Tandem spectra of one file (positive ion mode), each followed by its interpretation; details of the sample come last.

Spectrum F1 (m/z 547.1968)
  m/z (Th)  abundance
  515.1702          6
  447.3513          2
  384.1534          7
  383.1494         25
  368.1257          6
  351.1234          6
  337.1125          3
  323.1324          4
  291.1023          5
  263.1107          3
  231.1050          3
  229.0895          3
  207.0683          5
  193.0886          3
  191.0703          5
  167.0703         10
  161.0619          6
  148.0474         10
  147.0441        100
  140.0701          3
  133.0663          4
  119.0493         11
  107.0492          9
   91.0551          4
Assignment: C31H31O9+; most likely C31H30O9 as [M+H]+. No structure assigned. RT 284 s.
Fragment ions: 515.1702 C30H27O8+ | 383.1494 C22H23O6+ | 351.1234 C21H19O5+ | 291.1023 C19H15O3+ | 191.0703 C11H11O3+ | 167.0703 C9H11O3+ | 147.0441 C9H7O2+ | 119.0493 C8H7O+ | 107.0492 C7H7O+ | 91.0551 C7H7+

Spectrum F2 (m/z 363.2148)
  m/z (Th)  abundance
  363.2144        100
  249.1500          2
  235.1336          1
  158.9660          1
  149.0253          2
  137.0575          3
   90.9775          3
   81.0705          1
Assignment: C19H32NaO5+; most likely C19H32O5 as [M+Na]+. No structure assigned. This scan alone may not settle the call. RT 287 s.
Fragment ions: 363.2144 precursor | 249.1500 C15H21O3+ | 235.1336 C14H19O3+ | 137.0575 C6H10NaO2+ | 81.0705 C6H9+

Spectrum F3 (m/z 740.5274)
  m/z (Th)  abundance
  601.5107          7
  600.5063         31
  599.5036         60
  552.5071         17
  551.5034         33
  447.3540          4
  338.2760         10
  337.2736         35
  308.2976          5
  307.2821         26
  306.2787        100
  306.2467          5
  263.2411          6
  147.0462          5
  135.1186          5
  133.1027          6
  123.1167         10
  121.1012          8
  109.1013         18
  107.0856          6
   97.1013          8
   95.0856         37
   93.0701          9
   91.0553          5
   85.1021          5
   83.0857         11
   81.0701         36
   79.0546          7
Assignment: C41H75NO8P+; most likely C41H74NO8P as [M+H]+. No structure assigned. Class: Glycerophospholipids. RT 300 s.
Possible structures for C41H74NO8P [M+H]+ (probability): LNAPE 18:2/N-18:2, CCCCCC=CCC=CCCCCCCCC(=O)NCCOP(=O)(O)OCC(O)COC(=O)CCCCCCCC=CCC=CCCCCC, p=30% | something else, p=70%
Fragment ions: 599.5036 C39H67O4+ | 551.5034 C35H67O4+ | 337.2736 C21H37O3+ | 306.2787 C20H36NO+ | 123.1167 C9H15+ | 121.1012 C9H13+ | 109.1013 C8H13+ | 107.0856 C8H11+ | 97.1013 C7H13+ | 95.0856 C7H11+ | 93.0701 C7H9+ | 85.1021 C6H13+ | 83.0857 C6H11+ | 81.0701 C6H9+ | 79.0546 C6H7+

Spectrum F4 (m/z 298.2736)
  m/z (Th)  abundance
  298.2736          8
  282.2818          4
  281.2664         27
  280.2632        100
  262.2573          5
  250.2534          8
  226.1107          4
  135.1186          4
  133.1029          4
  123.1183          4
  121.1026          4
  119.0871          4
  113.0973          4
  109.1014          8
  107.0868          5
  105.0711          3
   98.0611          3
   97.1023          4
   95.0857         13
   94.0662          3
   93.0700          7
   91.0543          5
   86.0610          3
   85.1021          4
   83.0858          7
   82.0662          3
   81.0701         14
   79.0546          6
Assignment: Tentatively the lipid SPB 18:2;O2 (C18H35NO2, [M+H]+). RT 296 s.
Fragment ions: 298.2736 precursor | 280.2632 C18H34NO+ | 250.2534 C17H32N+ | 109.1014 C8H13+ | 95.0857 C7H11+ | 93.0700 C7H9+ | 91.0543 C7H7+ | 85.1021 C6H13+ | 83.0858 C6H11+ | 81.0701 C6H9+ | 79.0546 C6H7+

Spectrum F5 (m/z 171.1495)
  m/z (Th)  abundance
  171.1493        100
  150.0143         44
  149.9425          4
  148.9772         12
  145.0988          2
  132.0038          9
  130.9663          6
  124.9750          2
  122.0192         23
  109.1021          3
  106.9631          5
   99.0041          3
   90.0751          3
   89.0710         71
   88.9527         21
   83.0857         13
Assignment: Best ion formula, uncertain: C9H19N2O+. This scan alone may not settle the call. RT 284 s.

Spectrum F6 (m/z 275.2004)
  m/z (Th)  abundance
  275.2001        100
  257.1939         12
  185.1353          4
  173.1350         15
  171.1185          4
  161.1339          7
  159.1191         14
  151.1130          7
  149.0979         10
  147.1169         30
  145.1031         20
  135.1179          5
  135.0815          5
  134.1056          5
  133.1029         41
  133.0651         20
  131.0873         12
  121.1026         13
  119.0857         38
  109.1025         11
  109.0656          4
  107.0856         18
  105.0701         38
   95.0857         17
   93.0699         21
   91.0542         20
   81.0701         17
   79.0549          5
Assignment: Ion formula C18H27O2+; adduct and structure open. Class: Fatty Acyls. RT 283 s.
Fragment ions: 275.2001 precursor | 147.1169 C11H15+ | 135.1179 C10H15+ | 135.0815 C9H11O+ | 133.0651 C9H9O+ | 119.0857 C9H11+ | 109.0656 C7H9O+ | 107.0856 C8H11+ | 105.0701 C8H9+ | 95.0857 C7H11+ | 93.0699 C7H9+ | 91.0542 C7H7+ | 81.0701 C6H9+ | 79.0549 C6H7+

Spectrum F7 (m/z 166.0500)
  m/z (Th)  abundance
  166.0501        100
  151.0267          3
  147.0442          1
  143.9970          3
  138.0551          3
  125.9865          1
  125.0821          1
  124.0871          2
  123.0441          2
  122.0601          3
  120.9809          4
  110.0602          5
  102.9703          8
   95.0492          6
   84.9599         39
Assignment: Probably not a sample metabolite as such: calcium adduct ion, CaC2H12N3O3+. RT 295 s.

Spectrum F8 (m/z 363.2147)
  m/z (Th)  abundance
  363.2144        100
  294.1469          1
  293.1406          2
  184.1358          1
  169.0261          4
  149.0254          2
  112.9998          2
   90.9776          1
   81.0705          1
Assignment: Best ion formula, uncertain: C19H32NaO5+. This scan alone may not settle the call. RT 279 s.
Possible structures for C19H32O5 [M+Na]+ (probability): CCC(C)COCCOCCOCCOCCOc1ccccc1, p=11% | something else, p=89%
Fragment ions: 363.2144 precursor | 81.0705 C6H9+

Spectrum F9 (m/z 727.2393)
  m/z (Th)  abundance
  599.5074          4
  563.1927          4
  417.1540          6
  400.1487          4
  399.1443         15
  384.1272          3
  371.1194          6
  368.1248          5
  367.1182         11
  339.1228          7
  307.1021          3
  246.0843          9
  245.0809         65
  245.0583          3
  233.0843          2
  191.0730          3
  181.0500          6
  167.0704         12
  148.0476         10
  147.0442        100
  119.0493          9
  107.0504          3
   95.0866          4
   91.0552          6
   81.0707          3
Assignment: C40H39O13+; most likely C40H38O13 as [M+H]+. No structure assigned. RT 286 s.
Possible structures for C40H38O13 [M+H]+ (probability): COc1cc(C2OC(c3cc(OC)c(O)c(OC)c3)C(COC(=O)C=Cc3ccc(O)cc3)C2COC(=O)C=Cc2ccc(O)cc2)cc(C=O)c1O, p=10% | something else, p=90%
Fragment ions: 417.1540 C22H25O8+ | 399.1443 C22H23O7+ | 371.1194 C13H23O12+ | 367.1182 C21H19O6+ | 339.1228 C20H19O5+ | 245.0809 C14H13O4+ | 181.0500 C9H9O4+ | 167.0704 C9H11O3+ | 147.0442 C9H7O2+ | 119.0493 C8H7O+ | 91.0552 C7H7+

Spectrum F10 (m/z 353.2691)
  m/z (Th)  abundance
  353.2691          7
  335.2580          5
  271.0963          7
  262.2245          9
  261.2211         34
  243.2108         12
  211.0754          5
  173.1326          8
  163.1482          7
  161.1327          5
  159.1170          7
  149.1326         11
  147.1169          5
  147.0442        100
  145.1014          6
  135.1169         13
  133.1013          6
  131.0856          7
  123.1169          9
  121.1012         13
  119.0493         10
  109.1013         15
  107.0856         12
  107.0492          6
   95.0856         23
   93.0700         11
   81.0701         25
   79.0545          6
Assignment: C21H37O4+; most likely C21H36O4 as [M+H]+. No structure assigned. RT 286 s.
Fragment ions: 353.2691 precursor | 335.2580 C21H35O3+ | 261.2211 C18H29O+ | 243.2108 C18H27+ | 173.1326 C13H17+ | 163.1482 C12H19+ | 161.1327 C12H17+ | 159.1170 C12H15+ | 149.1326 C11H17+ | 147.1169 C11H15+ | 147.0442 C9H7O2+ | 145.1014 C11H13+ | 135.1169 C10H15+ | 133.1013 C10H13+ | 131.0856 C10H11+ | 123.1169 C9H15+ | 121.1012 C9H13+ | 119.0493 C8H7O+ | 109.1013 C8H13+ | 107.0856 C8H11+ | 107.0492 C7H7O+ | 95.0856 C7H11+ | 93.0700 C7H9+ | 81.0701 C6H9+ | 79.0545 C6H7+

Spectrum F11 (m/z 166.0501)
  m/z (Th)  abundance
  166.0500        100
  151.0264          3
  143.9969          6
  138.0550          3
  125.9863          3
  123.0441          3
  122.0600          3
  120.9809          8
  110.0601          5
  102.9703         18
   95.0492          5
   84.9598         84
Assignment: Probably not a sample metabolite as such: calcium adduct ion, CaC2H12N3O3+. RT 284 s.

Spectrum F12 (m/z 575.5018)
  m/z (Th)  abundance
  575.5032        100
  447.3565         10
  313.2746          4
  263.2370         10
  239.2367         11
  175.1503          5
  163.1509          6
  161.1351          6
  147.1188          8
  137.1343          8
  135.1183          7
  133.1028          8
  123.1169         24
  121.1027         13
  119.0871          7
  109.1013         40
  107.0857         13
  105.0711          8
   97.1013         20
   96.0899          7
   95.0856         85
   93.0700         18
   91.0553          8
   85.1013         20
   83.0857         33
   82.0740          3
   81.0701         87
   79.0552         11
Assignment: Low-mass fragments fit 123.1169 C9H15+, 109.1013 C8H13+, 107.0857 C8H11+, 97.1013 C7H13+, 95.0856 C7H11+, 93.0700 C7H9+, 85.1013 C6H13+, 83.0857 C6H11+, 81.0701 C6H9+. Tentative formulas, best first: C37H67O4+ 0.29. RT 299 s.

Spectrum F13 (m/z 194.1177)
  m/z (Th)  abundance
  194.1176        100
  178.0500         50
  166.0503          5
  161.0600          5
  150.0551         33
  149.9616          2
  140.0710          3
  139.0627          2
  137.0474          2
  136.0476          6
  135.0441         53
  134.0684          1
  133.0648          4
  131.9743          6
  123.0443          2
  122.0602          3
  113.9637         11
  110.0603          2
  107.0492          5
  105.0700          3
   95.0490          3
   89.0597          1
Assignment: C11H16NO2+; most likely C11H15NO2 as [M+H]+. No structure assigned. RT 284 s.
Fragment ions: 194.1176 precursor | 150.0551 C8H8NO2+ | 140.0710 C7H10NO2+ | 135.0441 C8H7O2+ | 133.0648 C9H9O+ | 122.0602 C7H8NO+ | 110.0603 C6H8NO+ | 107.0492 C7H7O+ | 105.0700 C8H9+ | 95.0490 C6H7O+

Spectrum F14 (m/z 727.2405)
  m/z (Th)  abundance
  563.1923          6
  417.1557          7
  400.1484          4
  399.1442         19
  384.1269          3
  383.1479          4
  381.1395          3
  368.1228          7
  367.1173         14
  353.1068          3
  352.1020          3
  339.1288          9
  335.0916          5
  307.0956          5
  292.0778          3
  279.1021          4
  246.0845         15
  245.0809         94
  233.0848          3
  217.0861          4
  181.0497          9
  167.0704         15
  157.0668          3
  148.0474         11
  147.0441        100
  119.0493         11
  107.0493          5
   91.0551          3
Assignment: C40H39O13+; most likely C40H38O13 as [M+H]+. No structure assigned. RT 279 s.
Possible structures for C40H38O13 [M+H]+ (probability): COc1cc(C2OC(c3cc(OC)c(O)c(OC)c3)C(COC(=O)C=Cc3ccc(O)cc3)C2COC(=O)C=Cc2ccc(O)cc2)cc(C=O)c1O, p=10% | something else, p=90%
Fragment ions: 563.1923 C31H31O10+ | 417.1557 C22H25O8+ | 399.1442 C22H23O7+ | 383.1479 C22H23O6+ | 367.1173 C21H19O6+ | 339.1288 C13H23O10+ | 335.0916 C20H15O5+ | 307.0956 C19H15O4+ | 245.0809 C14H13O4+ | 181.0497 C9H9O4+ | 167.0704 C9H11O3+ | 147.0441 C9H7O2+ | 119.0493 C8H7O+ | 107.0493 C7H7O+

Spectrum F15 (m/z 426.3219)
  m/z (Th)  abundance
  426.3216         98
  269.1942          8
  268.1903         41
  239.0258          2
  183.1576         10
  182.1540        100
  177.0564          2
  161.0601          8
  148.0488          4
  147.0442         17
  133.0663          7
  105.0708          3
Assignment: Tentative formulas, best first: C24H44NO5+ 0.83. If C24H44NO5+: fragment formulas: 268.1903 C15H26NO3+, 182.1540 C11H20NO+, 161.0601 C10H9O2+, 147.0442 C9H7O2+. RT 286 s.

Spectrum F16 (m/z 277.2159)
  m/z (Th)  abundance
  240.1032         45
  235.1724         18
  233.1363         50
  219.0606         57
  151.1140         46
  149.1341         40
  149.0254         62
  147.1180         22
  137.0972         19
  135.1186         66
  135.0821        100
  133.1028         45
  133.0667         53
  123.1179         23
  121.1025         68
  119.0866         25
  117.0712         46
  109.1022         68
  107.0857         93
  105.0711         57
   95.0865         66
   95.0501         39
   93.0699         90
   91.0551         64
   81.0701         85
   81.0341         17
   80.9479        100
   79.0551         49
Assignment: Low-mass fragments fit 107.0857 C8H11+, 93.0699 C7H9+, 91.0551 C7H7+, 81.0701 C6H9+, 81.0341 C5H5O+, 79.0551 C6H7+. RT 289 s.

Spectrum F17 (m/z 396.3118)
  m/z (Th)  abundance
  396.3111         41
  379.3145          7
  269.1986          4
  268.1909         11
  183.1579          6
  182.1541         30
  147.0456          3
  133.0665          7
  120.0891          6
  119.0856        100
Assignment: Tentative formulas, best first: C23H42NO4+ 0.70. If C23H42NO4+: peaks explained: 268.1909 C15H26NO3+, 182.1541 C11H20NO+, 119.0856 C9H11+. RT 289 s.

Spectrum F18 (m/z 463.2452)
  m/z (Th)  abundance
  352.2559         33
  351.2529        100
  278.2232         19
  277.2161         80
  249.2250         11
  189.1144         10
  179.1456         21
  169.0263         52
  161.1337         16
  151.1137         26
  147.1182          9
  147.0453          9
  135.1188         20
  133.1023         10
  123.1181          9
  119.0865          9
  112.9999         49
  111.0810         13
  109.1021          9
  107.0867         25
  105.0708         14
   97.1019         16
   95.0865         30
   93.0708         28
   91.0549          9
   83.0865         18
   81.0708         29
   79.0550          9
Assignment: Low-mass fragments fit 119.0865 C9H11+, 111.0810 C7H11O+, 105.0708 C8H9+, 97.1019 C7H13+, 93.0708 C7H9+, 91.0549 C7H7+, 79.0550 C6H7+. RT 282 s.

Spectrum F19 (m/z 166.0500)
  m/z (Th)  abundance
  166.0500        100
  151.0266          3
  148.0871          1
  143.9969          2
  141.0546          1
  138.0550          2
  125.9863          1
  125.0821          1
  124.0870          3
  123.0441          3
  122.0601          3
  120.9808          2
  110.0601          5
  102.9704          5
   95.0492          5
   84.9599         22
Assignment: Probably not a sample metabolite as such: calcium adduct ion, CaC2H12N3O3+. RT 301 s.

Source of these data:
Species: Zea mays with Bacillus subtilis
Instrument: Q-Exactive
Study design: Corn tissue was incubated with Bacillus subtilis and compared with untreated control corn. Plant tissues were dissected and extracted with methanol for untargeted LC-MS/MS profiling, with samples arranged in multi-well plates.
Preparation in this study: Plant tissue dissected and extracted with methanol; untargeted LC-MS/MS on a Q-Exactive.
Sample: extract: methanol; treatment: Bacillus subtilis inoculation; material: corn plant tissue
Project: Corn-Bacillus Interaction V
Keywords: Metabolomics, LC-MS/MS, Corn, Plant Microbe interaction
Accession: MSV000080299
